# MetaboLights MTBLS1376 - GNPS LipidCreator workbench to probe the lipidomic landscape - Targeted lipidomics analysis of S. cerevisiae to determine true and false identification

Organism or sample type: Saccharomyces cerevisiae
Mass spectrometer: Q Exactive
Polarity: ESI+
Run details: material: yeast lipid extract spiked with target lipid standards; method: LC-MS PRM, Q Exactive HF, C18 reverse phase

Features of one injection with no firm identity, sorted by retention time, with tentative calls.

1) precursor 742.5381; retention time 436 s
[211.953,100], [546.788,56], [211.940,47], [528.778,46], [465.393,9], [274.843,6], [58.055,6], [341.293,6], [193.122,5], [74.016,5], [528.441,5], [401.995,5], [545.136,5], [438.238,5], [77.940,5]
Tentative composition C41H77NO8P+. A better scan would help confirm this. Much of the strong signal is not assigned to this ion.

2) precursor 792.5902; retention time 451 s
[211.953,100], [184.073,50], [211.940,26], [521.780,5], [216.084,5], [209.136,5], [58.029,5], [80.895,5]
Tentative composition C46H83NO7P+. This ion alone may not settle the call. Much of the strong signal is not assigned to this ion.

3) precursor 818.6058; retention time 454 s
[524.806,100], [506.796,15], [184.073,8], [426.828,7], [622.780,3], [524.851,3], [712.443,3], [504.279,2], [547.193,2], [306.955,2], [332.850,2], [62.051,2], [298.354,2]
Tentative composition C48H85NO7P+. This spectrum alone may not be enough to confirm it. Much of the strong signal is not assigned to this ion.

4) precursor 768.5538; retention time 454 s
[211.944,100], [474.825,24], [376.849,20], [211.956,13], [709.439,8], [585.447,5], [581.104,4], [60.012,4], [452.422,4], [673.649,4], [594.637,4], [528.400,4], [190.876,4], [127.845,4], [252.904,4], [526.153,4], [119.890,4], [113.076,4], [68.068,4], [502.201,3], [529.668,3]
Tentative composition C43H79NO8P+. A better scan would help confirm this. Much of the strong signal is not assigned to this ion.

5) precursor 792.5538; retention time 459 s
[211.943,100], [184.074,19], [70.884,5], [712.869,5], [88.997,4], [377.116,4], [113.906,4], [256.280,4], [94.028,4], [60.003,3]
Tentative composition C45H79NO8P+. Much of the strong signal is not assigned to this ion.

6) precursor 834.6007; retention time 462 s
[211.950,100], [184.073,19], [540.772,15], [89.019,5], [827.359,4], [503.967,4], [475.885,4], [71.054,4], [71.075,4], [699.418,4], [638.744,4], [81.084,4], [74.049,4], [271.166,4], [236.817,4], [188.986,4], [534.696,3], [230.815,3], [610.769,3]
The ion is C48H85NO8P+. Much of the strong signal is not assigned to this ion.

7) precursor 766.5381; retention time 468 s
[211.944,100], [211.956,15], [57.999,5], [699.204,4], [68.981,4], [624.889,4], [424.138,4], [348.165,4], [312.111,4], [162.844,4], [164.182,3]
Tentative composition C43H77NO8P+. Much of the strong signal is not assigned to this ion.

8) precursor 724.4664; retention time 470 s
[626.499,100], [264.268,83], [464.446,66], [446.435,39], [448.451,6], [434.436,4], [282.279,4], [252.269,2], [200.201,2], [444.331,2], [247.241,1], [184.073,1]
Fragment formulas: 626.499 C36H68NO7+, 464.446 C30H58NO2+, 448.451 C30H58NO+, 446.435 C30H56NO+, 434.436 C29H56NO+, 264.268 C18H34N+. Likely the lipid SHexCer 30:1;O2 (C36H69NO11S, [M+H]+).

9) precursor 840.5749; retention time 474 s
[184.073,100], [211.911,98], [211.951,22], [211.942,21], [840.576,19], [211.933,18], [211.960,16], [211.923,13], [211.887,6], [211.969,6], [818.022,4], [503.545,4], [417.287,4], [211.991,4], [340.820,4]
Fragment formulas: 211.960 C3H3NO8P+, 184.073 C5H15NO4P+. Tentative composition C46H83NO10P+. Much of the strong signal is not assigned to this ion.

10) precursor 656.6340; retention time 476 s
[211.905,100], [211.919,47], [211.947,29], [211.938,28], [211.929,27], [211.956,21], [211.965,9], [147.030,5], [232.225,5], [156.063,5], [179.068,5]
Likely inorganic or metal-containing ion.

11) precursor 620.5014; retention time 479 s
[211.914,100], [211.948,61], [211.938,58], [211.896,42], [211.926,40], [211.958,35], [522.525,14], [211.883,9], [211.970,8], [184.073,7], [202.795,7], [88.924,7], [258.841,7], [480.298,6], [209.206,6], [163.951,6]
Losses from the precursor: H3PO4 to 522.525. Fragment formulas: 522.525 C34H68NO2+, 184.073 C5H15NO4P+. Tentative composition C34H71NO6P+. Much of the strong signal is not assigned to this ion.

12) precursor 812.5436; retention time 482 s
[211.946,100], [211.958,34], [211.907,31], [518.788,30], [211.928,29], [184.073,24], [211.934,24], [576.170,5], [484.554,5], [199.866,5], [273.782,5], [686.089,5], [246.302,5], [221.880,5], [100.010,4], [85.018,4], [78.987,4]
Tentative composition C44H79NO10P+. A better scan would help confirm this. Much of the strong signal is not assigned to this ion.

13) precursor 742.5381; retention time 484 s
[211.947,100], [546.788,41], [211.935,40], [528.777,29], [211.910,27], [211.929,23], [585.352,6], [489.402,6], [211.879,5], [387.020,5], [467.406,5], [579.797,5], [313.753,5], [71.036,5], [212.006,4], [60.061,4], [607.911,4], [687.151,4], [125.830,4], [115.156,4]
Tentative composition C41H77NO8P+. A better scan would help confirm this. Much of the strong signal is not assigned to this ion.

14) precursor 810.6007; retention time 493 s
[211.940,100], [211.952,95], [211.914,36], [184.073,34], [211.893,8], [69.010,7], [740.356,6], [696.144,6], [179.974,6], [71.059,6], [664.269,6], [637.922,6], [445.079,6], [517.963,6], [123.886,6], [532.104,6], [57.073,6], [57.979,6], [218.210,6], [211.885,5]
The ion is C46H85NO8P+. Much of the strong signal is not assigned to this ion.

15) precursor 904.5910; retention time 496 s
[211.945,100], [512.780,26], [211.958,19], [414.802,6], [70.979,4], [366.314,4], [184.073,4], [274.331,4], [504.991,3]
Tentative composition C47H87NO13P+.

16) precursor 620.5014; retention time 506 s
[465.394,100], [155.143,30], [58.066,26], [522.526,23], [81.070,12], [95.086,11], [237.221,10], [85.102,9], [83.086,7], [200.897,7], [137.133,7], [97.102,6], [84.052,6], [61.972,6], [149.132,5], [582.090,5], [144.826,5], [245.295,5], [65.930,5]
Losses from the precursor: H3PO4 to 522.526. Formula candidates: C34H71NO6P+, score 0.83. The first would be C34H70NO6P as [M+H]+. Under C34H71NO6P+: peaks explained: 522.526 C34H68NO2+, 237.221 C16H29O+, 155.143 C10H19O+, 95.086 C7H11+, 81.070 C6H9+, 58.066 C3H8N+.

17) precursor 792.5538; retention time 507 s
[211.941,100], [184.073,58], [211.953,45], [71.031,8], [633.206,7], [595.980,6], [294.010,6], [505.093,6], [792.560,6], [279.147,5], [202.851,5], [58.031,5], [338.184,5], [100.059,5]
Tentative composition C45H79NO8P+. A better scan would help confirm this. Much of the strong signal is not assigned to this ion.

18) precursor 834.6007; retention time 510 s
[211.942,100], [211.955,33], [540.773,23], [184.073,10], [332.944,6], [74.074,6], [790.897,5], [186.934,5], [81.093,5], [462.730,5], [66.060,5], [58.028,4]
Main product ions: 184.073 C5H15NO4P+, 58.028 C2H4NO+. Tentative composition C48H85NO8P+. Much of the strong signal is not assigned to this ion.

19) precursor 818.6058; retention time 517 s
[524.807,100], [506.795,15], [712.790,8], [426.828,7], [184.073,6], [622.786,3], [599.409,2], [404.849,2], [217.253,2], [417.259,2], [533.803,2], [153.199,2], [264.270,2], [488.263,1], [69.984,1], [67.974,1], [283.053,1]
Tentative composition C48H85NO7P+. This spectrum alone may not be enough to confirm it. Much of the strong signal is not assigned to this ion.

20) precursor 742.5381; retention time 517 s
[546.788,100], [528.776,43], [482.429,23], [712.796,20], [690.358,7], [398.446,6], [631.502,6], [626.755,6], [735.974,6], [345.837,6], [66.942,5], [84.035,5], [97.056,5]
Tentative composition C41H77NO8P+. A better scan would help confirm this. Much of the strong signal is not assigned to this ion.

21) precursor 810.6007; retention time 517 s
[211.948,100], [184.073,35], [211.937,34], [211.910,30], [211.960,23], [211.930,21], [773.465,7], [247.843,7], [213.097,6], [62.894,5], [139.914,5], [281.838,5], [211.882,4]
Fragment formulas: 211.960 C3H3NO8P+, 184.073 C5H15NO4P+. The ion is C46H85NO8P+. Much of the strong signal is not assigned to this ion.

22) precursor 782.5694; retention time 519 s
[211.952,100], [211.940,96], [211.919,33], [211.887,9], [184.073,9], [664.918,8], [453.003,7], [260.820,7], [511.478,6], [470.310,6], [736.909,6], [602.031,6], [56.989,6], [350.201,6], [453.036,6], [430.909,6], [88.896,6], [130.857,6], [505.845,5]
Tentative composition C44H81NO8P+. Much of the strong signal is not assigned to this ion.
